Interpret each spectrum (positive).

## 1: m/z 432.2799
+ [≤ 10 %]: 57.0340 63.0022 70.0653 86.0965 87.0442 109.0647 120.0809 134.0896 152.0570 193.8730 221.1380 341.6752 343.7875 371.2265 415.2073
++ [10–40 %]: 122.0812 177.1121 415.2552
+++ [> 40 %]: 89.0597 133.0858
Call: Likely Nonaethylene glycol, OCCOCCOCCOCCOCCOCCOCCOCCOCCO (C18H38O10, [M+NH4]+). Likely class: Organooxygen compounds. Estimated probability 0.86. tR 2.6 min.
Annotated peaks: m/z 87.0442 C4H7O2+ | m/z 89.0597 C4H9O2+ | m/z 133.0858 C6H13O3+ | m/z 177.1121 C8H17O4+ | m/z 415.2552 C18H39O10+ (NH3 lost)
Ranked candidates for C18H38O10 [M+NH4]+: 0.86 Nonaethylene glycol, OCCOCCOCCOCCOCCOCCOCCOCCOCCO | 0.14 something else

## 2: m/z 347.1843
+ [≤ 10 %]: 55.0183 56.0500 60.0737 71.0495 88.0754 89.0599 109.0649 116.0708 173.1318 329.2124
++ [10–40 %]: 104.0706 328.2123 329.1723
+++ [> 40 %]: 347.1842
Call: Best ion formula, uncertain: C20H27O5+. tR 2.5 min.

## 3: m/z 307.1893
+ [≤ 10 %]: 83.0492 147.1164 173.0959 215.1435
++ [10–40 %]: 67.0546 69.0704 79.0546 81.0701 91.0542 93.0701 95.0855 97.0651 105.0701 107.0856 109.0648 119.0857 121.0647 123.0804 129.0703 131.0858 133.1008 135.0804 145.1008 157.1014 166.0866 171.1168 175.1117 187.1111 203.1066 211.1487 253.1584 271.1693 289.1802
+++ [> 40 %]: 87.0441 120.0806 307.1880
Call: Precursor loses H2O to 289.1802, 2 H2O to 271.1693, 3 H2O to 253.1584. By mass alone: 171.1168 C13H15+, 157.1014 C12H13+, 147.1164 C11H15+, 145.1008 C11H13+, 135.0804 C9H11O+, 133.1008 C10H13+, 131.0858 C10H11+, 129.0703 C10H9+, 123.0804 C8H11O+, 121.0647 C8H9O+, 120.0806 C8H10N+, 119.0857 C9H11+, 109.0648 C7H9O+, 107.0856 C8H11+, 105.0701 C8H9+, 97.0651 C6H9O+, 95.0855 C7H11+, 93.0701 C7H9+, 91.0542 C7H7+, 87.0441 C4H7O2+, 83.0492 C5H7O+, 81.0701 C6H9+, 79.0546 C6H7+, 69.0704 C5H9+, 67.0546 C5H7+. Often a marker: 120.0806 (phenylalanine immonium), 91.0542 (benzyl or tropylium); isomers are possible. tR 2.5 min.

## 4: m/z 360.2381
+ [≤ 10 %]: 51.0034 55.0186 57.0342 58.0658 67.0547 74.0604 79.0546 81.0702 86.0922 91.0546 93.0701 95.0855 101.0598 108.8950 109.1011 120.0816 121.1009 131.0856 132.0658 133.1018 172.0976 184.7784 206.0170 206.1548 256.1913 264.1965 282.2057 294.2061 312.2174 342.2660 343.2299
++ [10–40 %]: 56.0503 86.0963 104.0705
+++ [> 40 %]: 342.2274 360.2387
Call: Best ion formula, uncertain: C18H34NO6+. This spectrum alone may not be enough to confirm it. Estimated probability 0.56. tR 2.6 min.
Annotated peaks: m/z 56.0503 C3H6N+ | m/z 58.0658 C3H8N+ | m/z 67.0547 C5H7+ | m/z 79.0546 C6H7+ | m/z 86.0963 C5H12N+ | m/z 95.0855 C7H11+ | m/z 104.0705 C4H10NO2+ | m/z 132.0658 C5H10NO3+ | m/z 172.0976 C8H14NO3+ (C10H20O3 lost) | m/z 256.1913 C14H26NO3+ (C4H8O3 lost) | m/z 264.1965 C16H26NO2+ (C2H8O4 lost) | m/z 282.2057 C16H28NO3+ (C2H6O3 lost) | m/z 312.2174 C17H30NO4+ (CH4O2 lost) | m/z 342.2274 C18H32NO5+ (H2O lost) | m/z 360.2387 precursor

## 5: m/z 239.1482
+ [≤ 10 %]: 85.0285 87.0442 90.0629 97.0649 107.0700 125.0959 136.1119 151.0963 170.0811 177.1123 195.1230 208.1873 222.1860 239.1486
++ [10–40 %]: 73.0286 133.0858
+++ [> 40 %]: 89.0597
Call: Likely pentaethylene glycol, OCCOCCOCCOCCOCCO (C10H22O6, [M+H]+). Likely class: Organooxygen compounds. Estimated probability 0.87. tR 2.6 min.
Annotated peaks: m/z 73.0286 C3H5O2+ (C7H18O4 lost) | m/z 89.0597 C4H9O2+ (C6H14O4 lost) | m/z 133.0858 C6H13O3+ (C4H10O3 lost) | m/z 177.1123 C8H17O4+ (C2H6O2 lost) | m/z 195.1230 C8H19O5+ (C2H4O lost) | m/z 239.1486 precursor
Ranked candidates for C10H22O6 [M+H]+: 0.87 pentaethylene glycol, OCCOCCOCCOCCOCCO | 0.13 something else

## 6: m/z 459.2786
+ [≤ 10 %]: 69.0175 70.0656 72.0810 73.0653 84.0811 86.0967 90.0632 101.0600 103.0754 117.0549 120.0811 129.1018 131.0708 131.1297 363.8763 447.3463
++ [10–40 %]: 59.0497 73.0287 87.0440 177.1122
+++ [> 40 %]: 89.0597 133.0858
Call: [M+H]+ of C20H42O11; best candidate, uncertain: decaethylene glycol, OCCOCCOCCOCCOCCOCCOCCOCCOCCOCCO. Likely class: Organooxygen compounds. Estimated probability 0.65. tR 2.6 min.
Annotated peaks: m/z 59.0497 C3H7O+ | m/z 73.0287 C3H5O2+ | m/z 87.0440 C4H7O2+ | m/z 89.0597 C4H9O2+ | m/z 131.0708 C6H11O3+ | m/z 133.0858 C6H13O3+ | m/z 177.1122 C8H17O4+
Ranked candidates for C20H42O11 [M+H]+: 0.65 decaethylene glycol, OCCOCCOCCOCCOCCOCCOCCOCCOCCOCCO | 0.35 something else

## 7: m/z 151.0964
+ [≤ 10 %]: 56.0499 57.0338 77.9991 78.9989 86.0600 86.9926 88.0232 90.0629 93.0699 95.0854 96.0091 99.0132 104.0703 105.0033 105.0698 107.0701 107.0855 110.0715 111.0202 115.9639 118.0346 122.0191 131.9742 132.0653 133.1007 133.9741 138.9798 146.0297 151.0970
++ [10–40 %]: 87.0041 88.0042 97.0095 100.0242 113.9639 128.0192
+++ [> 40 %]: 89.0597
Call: Likely Triethylene glycol, OCCOCCOCCO (C6H14O4, [M+H]+). Much of the strong signal is not assigned to this ion. tR 2.6 min.

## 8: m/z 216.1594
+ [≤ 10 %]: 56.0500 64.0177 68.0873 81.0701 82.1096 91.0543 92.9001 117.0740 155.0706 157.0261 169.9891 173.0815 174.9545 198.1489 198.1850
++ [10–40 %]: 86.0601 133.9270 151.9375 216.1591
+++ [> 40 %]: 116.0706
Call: Best ion formula, uncertain: C11H22NO3+. This scan alone may not settle the call. Estimated probability 0.82. tR 2.5 min.
Annotated peaks: m/z 86.0601 C4H8NO+ (C7H14O2 lost) | m/z 116.0706 C5H10NO2+ (C6H12O lost) | m/z 216.1591 precursor

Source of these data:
Source given for the study: environmental samples
Instrument: Q Exactive
Preparation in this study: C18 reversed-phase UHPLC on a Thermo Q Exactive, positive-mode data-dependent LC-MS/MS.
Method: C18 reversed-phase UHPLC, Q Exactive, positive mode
Study: EMP 500 Metabolomics
MassIVE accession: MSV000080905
